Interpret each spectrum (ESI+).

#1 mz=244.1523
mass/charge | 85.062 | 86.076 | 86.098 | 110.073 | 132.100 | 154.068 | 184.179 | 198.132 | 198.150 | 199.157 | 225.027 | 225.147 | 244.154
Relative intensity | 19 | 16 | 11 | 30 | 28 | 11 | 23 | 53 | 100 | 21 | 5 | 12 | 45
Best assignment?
Best ion formula, uncertain: C12H22NO4+. Class: Carboxylic acids and derivatives. Confidence 0.64. It comes off at 4.5 min.
Peaks: m/z 244.154 C12H22NO4+ precursor | m/z 198.150 C11H20NO2+ (CH2O2 lost) | m/z 132.100 C6H14NO2+ (C6H8O2 lost) | m/z 86.098 C5H12N+ (C7H10O4 lost)

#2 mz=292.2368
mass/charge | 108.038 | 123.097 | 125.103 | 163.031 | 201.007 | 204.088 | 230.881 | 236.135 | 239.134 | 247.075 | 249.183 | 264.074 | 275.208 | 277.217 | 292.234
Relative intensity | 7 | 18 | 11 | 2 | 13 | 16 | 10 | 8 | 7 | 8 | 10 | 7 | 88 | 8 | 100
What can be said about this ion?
Precursor loses NH3 to 275.208. Candidate ion formulas, none certain: C17H30N3O+, score 0.48. It comes off at 4.5 min.

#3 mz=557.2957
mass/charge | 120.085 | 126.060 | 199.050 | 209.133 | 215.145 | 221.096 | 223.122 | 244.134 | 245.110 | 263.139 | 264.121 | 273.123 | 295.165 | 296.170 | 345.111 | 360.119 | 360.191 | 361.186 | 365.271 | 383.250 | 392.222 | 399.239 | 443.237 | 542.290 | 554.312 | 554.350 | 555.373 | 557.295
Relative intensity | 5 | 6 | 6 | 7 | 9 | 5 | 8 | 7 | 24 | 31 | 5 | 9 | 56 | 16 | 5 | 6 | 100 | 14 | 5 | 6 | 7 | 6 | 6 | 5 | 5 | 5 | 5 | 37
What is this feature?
Ion C29H41N4O7+, likely [M+H]+ of C29H40N4O7; structure open. A better scan would help confirm this. Confidence 0.75. It comes off at 4.5 min.
Peaks: m/z 557.295 C29H41N4O7+ precursor | m/z 443.237 C28H31N2O3+ (CH10N2O4 lost) | m/z 360.191 C19H26N3O4+ (C10H15NO3 lost) | m/z 360.119 C17H18N3O6+ (C12H23NO lost) | m/z 345.111 C17H17N2O6+ | m/z 295.165 C15H23N2O4+ | m/z 273.123 C15H17N2O3+ | m/z 263.139 C14H19N2O3+ | m/z 244.134 C15H18NO2+ | m/z 223.122 C15H15N2+ | m/z 221.096 C16H13O+ | m/z 215.145 C15H19O+ | m/z 209.133 C16H17+ | m/z 199.050 C11H7N2O2+

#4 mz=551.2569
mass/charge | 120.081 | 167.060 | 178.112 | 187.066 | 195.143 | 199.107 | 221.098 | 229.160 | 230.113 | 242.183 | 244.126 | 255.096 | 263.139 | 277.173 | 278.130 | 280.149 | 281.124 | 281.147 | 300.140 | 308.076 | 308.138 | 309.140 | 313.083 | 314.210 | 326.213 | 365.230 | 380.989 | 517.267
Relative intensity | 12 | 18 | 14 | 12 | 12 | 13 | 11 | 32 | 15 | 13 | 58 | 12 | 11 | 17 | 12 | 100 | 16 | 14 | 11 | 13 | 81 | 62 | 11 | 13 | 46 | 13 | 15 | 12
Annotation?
Ion C28H35N6O6+, likely [M+H]+ of C28H34N6O6; structure open. A better scan would help confirm this. Confidence 0.87. It comes off at 4.5 min.
Peaks: m/z 326.213 C21H28NO2+ | m/z 309.140 C22H17N2+ | m/z 308.076 C15H10N5O3+ | m/z 300.140 C21H18NO+ | m/z 281.124 C12H17N4O4+ | m/z 280.149 C10H22N3O6+ | m/z 278.130 C17H16N3O+ | m/z 263.139 C14H19N2O3+ | m/z 230.113 C9H16N3O4+ | m/z 229.160 C16H21O+ | m/z 199.107 C9H15N2O3+ | m/z 167.060 C11H7N2+ | m/z 120.081 C8H10N+

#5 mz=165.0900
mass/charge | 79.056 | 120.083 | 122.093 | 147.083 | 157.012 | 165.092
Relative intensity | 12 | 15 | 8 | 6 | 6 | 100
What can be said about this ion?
Best ion formula, uncertain: C10H13O2+. It comes off at 4.6 min.

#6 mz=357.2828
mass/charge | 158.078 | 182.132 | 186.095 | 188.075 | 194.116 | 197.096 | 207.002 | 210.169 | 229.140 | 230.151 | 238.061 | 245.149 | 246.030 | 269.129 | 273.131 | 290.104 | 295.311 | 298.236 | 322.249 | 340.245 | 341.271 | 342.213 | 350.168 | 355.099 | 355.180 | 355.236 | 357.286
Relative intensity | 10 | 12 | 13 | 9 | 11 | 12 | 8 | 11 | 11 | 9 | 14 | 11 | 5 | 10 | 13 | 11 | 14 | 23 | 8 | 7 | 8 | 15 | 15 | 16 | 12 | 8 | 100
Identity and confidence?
Best ion formula, uncertain: C18H37N4O3+. A better scan would help confirm this. It comes off at 4.6 min.

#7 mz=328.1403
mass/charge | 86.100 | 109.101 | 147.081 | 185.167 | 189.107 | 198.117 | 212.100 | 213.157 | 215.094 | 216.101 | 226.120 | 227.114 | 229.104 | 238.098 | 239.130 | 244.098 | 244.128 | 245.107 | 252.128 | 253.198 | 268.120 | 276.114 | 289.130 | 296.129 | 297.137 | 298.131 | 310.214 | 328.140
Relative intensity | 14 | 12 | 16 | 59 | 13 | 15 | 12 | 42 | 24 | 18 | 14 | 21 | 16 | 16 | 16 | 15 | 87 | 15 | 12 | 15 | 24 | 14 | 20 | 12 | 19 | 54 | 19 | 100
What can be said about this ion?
Precursor loses CH2O to 298.131, C2H4O2 to 268.120. It comes off at 4.6 min.

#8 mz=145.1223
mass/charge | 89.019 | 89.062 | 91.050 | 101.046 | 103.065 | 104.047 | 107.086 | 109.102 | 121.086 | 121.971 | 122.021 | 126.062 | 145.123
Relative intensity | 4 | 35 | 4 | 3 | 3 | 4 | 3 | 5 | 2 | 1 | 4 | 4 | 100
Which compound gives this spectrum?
Ion C8H17O2+, likely [M+H]+ of C8H16O2; structure open. It comes off at 4.6 min.

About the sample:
Source: Staphylococcus warneri
Instrument: maXis
Material: bacterial culture supernatant extract
Extract: methanol
Setting: healthy human skin isolate
Medium: Tryptic Soy Broth
Dataset: Staphylococcus healthy skin isolates
Accession: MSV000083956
